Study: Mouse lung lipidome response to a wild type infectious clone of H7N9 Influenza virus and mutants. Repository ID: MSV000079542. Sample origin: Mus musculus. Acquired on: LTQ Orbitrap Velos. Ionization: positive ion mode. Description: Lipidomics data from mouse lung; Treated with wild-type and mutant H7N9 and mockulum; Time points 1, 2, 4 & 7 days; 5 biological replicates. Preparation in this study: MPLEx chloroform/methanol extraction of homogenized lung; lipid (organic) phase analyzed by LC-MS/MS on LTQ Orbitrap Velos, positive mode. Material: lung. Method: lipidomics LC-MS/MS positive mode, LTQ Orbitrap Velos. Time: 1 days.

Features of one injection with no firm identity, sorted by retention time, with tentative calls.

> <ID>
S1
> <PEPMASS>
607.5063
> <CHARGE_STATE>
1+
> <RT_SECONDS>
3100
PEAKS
mz=93.0697; intensity=35; annotation=C7H9+
mz=95.0852; intensity=100; annotation=C7H11+
mz=97.0644; intensity=24; annotation=C6H9O+
mz=97.1009; intensity=30; annotation=C7H13+
mz=107.0851; intensity=24; annotation=C8H11+
mz=109.1007; intensity=61; annotation=C8H13+
mz=121.1008; intensity=41; annotation=C9H13+
mz=123.1164; intensity=26; annotation=C9H15+
mz=135.1162; intensity=24; annotation=C10H15+
mz=279.2667; intensity=45; annotation=C19H35O+
$$$$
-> Best ion formula, uncertain: C41H67O3+.

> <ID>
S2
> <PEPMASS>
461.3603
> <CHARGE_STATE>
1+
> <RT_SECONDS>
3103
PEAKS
mz=100.1124; intensity=3
mz=149.0227; intensity=100; annotation=C8H5O3+
$$$$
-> Best ion formula, uncertain: C29H49O4+. (p = 0.77)

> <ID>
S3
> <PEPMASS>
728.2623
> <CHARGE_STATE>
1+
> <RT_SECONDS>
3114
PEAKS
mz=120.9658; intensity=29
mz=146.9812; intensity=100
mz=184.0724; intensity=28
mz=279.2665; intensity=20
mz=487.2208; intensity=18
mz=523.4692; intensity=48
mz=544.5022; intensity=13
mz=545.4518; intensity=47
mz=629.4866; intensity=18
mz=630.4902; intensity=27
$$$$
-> No annotation.

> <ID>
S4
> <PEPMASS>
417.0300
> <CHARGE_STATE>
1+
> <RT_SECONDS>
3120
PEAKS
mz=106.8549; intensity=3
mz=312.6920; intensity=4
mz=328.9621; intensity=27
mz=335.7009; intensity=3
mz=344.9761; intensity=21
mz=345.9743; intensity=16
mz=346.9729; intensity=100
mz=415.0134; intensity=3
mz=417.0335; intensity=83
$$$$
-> Likely inorganic or metal-containing ion. A better scan would help confirm this. (p = 0.63)

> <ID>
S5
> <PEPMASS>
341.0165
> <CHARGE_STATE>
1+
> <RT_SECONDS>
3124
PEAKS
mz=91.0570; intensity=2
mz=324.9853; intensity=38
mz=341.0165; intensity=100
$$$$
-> Ranked ion formulas (unconfirmed): C14H14ClN2O2S2+ 0.23.

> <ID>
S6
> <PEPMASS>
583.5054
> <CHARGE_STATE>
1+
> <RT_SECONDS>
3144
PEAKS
mz=93.0697; intensity=34; annotation=C7H9+
mz=95.0852; intensity=48; annotation=C7H11+
mz=97.0645; intensity=29; annotation=C6H9O+
mz=105.0696; intensity=20; annotation=C8H9+
mz=109.1010; intensity=29; annotation=C8H13+
mz=119.0851; intensity=21; annotation=C9H11+
mz=121.1008; intensity=41; annotation=C9H13+
mz=135.1159; intensity=23; annotation=C10H15+
mz=279.2665; intensity=100; annotation=C19H35O+
mz=583.5062; intensity=33; annotation=C39H67O3+ precursor
$$$$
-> Best ion formula, uncertain: C39H67O3+. (p = 0.51)

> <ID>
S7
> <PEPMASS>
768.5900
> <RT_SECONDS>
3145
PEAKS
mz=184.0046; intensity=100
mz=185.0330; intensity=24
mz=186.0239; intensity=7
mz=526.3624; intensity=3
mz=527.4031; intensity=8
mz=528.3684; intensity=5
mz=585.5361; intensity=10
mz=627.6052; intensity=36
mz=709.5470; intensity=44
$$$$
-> Composition C44H83NO7P+; not identified further. A better scan would help confirm this.

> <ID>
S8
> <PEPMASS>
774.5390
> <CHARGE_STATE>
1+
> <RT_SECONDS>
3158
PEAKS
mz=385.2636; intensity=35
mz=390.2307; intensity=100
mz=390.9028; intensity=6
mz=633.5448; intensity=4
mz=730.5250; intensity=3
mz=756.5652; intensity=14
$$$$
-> Composition C45H77NO7P+; not identified further. Class: Glycerophospholipids. A better scan would help confirm this. (p = 0.97)

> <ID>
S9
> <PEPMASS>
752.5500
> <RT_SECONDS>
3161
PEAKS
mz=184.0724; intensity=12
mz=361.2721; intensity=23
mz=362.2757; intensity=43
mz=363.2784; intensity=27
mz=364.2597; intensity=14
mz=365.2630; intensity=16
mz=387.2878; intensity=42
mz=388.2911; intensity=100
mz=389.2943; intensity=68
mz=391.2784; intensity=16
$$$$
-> No annotation.

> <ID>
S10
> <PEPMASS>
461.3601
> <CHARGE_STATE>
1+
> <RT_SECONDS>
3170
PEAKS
mz=149.0225; intensity=100; annotation=C8H5O3+
mz=167.0329; intensity=4
$$$$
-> Best ion formula, uncertain: C29H49O4+. (p = 0.77).
Possible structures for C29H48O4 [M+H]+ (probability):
1-O-decyl 2-O-undecyl benzene-1,2-dicarboxylate, CCCCCCCCCCCOC(=O)c1ccccc1C(=O)OCCCCCCCCCC 0.13
1-O-decyl 2-O-(9-methyldecyl) benzene-1,2-dicarboxylate, CCCCCCCCCCOC(=O)c1ccccc1C(=O)OCCCCCCCCC(C)C 0.06
2-O-heptan-2-yl 1-O-tetradecyl benzene-1,2-dicarboxylate, CCCCCCCCCCCCCCOC(=O)c1ccccc1C(=O)OC(C)CCCCC 0.05
1-O-hexadecyl 2-O-(3-methylbutyl) benzene-1,2-dicarboxylate, CCCCCCCCCCCCCCCCOC(=O)c1ccccc1C(=O)OCCC(C)C 0.04
CCCCCCCCCCCCCOC(=O)c1ccccc1C(=O)OC(C)CCCC(C)C 0.03
other 0.69

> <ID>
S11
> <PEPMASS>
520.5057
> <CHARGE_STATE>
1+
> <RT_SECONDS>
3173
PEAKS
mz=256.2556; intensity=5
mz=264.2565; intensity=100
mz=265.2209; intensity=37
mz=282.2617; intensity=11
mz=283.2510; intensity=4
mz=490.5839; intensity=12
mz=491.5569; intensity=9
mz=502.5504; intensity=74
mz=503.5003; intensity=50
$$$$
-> Composition C34H66NO2+; not identified further. A better scan would help confirm this. Some main peaks are unassigned, so the spectrum may be mixed.

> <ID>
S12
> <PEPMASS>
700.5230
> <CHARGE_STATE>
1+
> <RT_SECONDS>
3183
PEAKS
mz=337.3442; intensity=31; annotation=C23H45O+
mz=364.3081; intensity=100
mz=365.0112; intensity=7
mz=388.3097; intensity=11
mz=390.3272; intensity=5
mz=682.6131; intensity=19
$$$$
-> Composition C39H75NO7P+; not identified further. Class: Glycerophospholipids. A better scan would help confirm this. (p = 0.97)

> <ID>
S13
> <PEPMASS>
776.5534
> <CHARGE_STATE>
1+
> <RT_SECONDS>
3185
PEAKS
mz=387.3477; intensity=41; annotation=C26H45NO+•
mz=388.3032; intensity=32
mz=389.3548; intensity=13
mz=390.3138; intensity=100
mz=391.3163; intensity=8
mz=392.3244; intensity=4
mz=635.6255; intensity=26
mz=758.6577; intensity=20
$$$$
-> Composition C45H79NO7P+; not identified further. Class: Glycerophospholipids. A better scan would help confirm this. (p = 0.98)

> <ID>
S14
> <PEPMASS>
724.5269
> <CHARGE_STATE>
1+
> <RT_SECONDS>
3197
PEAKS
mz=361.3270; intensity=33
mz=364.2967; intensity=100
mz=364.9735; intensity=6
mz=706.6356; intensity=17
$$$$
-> Composition C41H75NO7P+; not identified further. Class: Glycerophospholipids. A better scan would help confirm this. (p = 0.98)

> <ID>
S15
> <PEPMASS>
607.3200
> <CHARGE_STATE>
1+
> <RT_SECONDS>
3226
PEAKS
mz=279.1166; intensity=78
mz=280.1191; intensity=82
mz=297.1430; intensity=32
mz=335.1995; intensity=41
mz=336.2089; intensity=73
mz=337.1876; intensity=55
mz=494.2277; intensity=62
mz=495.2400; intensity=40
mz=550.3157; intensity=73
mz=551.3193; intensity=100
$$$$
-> Best ion formula, uncertain: C33H51O6P2+. What was isolated is the M+2 isotope of that ion.

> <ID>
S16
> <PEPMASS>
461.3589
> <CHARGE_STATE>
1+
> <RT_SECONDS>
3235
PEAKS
mz=149.0225; intensity=100; annotation=C8H5O3+
mz=167.0316; intensity=3
$$$$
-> Best ion formula, uncertain: C29H49O4+. Class: Benzene and substituted derivatives. (p = 0.66).
Possible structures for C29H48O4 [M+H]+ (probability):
1-O-decyl 2-O-undecyl benzene-1,2-dicarboxylate, CCCCCCCCCCCOC(=O)c1ccccc1C(=O)OCCCCCCCCCC 0.20
1-O-decyl 2-O-(9-methyldecyl) benzene-1,2-dicarboxylate, CCCCCCCCCCOC(=O)c1ccccc1C(=O)OCCCCCCCCC(C)C 0.06
2-O-heptan-2-yl 1-O-tetradecyl benzene-1,2-dicarboxylate, CCCCCCCCCCCCCCOC(=O)c1ccccc1C(=O)OC(C)CCCCC 0.04
1-O-hexadecyl 2-O-(3-methylbutyl) benzene-1,2-dicarboxylate, CCCCCCCCCCCCCCCCOC(=O)c1ccccc1C(=O)OCCC(C)C 0.03
1-O-octyl 2-O-tridecyl benzene-1,2-dicarboxylate, CCCCCCCCCCCCCOC(=O)c1ccccc1C(=O)OCCCCCCCC 0.03
other 0.64

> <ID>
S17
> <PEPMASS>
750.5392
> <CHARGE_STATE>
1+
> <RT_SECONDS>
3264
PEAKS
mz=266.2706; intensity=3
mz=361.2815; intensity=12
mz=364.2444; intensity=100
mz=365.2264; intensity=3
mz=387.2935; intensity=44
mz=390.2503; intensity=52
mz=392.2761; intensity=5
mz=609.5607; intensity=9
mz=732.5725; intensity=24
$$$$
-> Best ion formula, uncertain: C43H77NO7P+.

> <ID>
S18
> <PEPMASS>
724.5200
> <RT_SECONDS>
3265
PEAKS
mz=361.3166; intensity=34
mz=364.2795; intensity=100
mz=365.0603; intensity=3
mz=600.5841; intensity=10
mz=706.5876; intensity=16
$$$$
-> Composition C41H75NO7P+; not identified further. A better scan would help confirm this.

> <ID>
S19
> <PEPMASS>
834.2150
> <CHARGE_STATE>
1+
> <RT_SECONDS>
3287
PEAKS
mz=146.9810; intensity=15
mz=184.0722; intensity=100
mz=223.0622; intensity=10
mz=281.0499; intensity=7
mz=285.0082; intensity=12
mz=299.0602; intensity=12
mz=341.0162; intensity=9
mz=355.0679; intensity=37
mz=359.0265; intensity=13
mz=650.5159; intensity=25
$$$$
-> Likely siloxane background ion. A better scan would help confirm this. (p = 0.93)

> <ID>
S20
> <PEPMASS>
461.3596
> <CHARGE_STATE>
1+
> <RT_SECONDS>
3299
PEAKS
mz=149.0225; intensity=100; annotation=C8H5O3+
mz=387.1691; intensity=3
$$$$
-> C29H49O4+; most likely C29H48O4 as [M+H]+. No structure assigned. Class: Benzene and substituted derivatives. (p = 0.91).
Possible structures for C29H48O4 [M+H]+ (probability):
1-O-decyl 2-O-undecyl benzene-1,2-dicarboxylate, CCCCCCCCCCCOC(=O)c1ccccc1C(=O)OCCCCCCCCCC 0.16
2-henicosoxycarbonylbenzoic acid, CCCCCCCCCCCCCCCCCCCCCOC(=O)c1ccccc1C(=O)O 0.10
2-O-heptan-2-yl 1-O-tetradecyl benzene-1,2-dicarboxylate, CCCCCCCCCCCCCCOC(=O)c1ccccc1C(=O)OC(C)CCCCC 0.03
other 0.71

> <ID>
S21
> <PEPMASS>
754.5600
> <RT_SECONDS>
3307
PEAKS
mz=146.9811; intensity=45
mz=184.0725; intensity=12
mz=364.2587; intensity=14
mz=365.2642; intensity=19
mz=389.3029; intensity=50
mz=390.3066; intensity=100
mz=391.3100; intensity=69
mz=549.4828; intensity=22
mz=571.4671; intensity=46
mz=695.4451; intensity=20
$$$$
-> Unknown.

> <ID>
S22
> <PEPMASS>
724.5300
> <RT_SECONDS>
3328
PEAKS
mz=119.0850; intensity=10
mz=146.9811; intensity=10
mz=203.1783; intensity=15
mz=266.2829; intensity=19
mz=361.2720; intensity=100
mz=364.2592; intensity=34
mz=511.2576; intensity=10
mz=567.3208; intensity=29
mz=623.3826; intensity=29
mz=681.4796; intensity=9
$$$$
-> Ranked ion formulas (unconfirmed): C39H75NNaO9+ 0.12. Small ions: 119.0850 C9H11+.

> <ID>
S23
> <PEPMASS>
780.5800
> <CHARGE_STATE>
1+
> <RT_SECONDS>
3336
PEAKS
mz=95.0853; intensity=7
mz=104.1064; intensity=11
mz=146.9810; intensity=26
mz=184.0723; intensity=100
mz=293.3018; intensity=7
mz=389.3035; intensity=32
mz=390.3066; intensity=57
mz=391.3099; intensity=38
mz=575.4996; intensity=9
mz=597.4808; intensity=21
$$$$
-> Small ions: 104.1064 C5H14NO+, 95.0853 C7H11+.

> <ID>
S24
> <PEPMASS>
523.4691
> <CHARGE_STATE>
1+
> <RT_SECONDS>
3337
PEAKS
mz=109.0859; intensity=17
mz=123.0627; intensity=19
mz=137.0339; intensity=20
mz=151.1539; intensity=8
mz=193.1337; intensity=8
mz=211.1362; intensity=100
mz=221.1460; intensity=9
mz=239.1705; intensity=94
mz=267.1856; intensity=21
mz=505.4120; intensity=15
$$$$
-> Composition C33H63O4+; not identified further. A better scan would help confirm this. Some main peaks are unassigned, so the spectrum may be mixed.

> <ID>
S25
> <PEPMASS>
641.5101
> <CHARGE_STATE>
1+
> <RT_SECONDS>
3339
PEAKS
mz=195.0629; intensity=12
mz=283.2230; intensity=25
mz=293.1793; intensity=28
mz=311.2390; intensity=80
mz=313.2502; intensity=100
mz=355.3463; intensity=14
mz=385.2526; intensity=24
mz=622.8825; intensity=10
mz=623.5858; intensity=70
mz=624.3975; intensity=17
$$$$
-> Composition C41H69O5+; not identified further. A better scan would help confirm this.

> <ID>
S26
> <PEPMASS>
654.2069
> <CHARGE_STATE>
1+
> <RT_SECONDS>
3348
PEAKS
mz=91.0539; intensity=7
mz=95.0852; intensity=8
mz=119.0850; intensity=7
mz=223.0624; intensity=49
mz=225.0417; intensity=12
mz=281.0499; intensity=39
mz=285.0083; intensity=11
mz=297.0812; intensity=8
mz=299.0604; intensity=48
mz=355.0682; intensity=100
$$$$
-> Small ions: 119.0850 C9H11+, 95.0852 C7H11+, 91.0539 C7H7+.

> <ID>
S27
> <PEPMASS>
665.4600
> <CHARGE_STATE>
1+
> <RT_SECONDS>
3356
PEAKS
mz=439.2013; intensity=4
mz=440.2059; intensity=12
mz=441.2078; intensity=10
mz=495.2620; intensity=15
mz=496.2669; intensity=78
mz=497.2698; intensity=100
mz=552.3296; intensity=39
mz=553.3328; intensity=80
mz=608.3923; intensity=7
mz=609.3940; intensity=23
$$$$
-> Ranked ion formulas (unconfirmed): C38H65O9+ 0.43.

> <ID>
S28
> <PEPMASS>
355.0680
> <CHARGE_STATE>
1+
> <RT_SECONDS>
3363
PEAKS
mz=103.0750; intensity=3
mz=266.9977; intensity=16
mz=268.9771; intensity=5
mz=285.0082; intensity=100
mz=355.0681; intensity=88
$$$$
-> Likely siloxane background ion. (p = 0.95)

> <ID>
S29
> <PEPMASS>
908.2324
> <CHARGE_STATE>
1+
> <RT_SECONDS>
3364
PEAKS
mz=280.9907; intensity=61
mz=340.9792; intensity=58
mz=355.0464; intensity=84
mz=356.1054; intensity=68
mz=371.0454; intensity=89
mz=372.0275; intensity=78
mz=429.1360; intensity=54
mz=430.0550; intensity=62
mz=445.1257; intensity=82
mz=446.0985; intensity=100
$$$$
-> Likely siloxane background ion. A better scan would help confirm this. (p = 0.93)

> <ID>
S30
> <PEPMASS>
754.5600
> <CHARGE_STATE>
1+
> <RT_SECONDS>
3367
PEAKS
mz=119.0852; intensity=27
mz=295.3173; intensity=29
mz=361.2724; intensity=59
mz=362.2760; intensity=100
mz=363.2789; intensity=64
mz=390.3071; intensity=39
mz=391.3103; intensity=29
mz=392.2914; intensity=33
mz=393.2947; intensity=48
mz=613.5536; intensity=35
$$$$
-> Small ions: 119.0852 C9H11+.

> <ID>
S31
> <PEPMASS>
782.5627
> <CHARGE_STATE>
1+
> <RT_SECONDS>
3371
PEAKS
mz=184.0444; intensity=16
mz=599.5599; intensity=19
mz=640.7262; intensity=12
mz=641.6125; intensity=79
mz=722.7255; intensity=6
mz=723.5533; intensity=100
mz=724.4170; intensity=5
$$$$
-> Lipid PC 34:1 (C42H82NO8P, [M+Na]+); chains and positions are not fixed. A better scan would help confirm this. (p = 0.90)

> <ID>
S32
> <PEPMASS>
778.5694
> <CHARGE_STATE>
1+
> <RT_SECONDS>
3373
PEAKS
mz=364.2403; intensity=10
mz=387.3249; intensity=32; annotation=C26H43O2+
mz=389.3420; intensity=39; annotation=C26H45O2+
mz=390.2911; intensity=100
mz=392.3095; intensity=73
mz=393.3033; intensity=16; annotation=C27H39NO+•
mz=394.2921; intensity=7; annotation=C23H40NO4+
mz=418.3285; intensity=25; annotation=C26H44NO3+
mz=637.6029; intensity=70
mz=760.6147; intensity=31
$$$$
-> Best ion formula, uncertain: C45H81NO7P+. A better scan would help confirm this. (p = 0.71)

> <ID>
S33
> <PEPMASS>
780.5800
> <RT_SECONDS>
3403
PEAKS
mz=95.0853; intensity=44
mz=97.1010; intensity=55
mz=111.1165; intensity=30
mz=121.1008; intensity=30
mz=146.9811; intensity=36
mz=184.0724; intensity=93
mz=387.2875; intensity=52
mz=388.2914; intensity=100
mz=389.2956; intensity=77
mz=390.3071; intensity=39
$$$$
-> Small ions: 121.1008 C9H13+, 111.1165 C8H15+, 97.1010 C7H13+, 95.0853 C7H11+.

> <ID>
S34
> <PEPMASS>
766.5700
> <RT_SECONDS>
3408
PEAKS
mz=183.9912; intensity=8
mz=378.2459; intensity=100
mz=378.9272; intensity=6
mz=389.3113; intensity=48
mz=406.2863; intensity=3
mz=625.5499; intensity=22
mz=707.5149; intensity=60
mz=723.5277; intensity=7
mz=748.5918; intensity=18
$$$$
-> Best ion formula, uncertain: C44H81NO7P+.
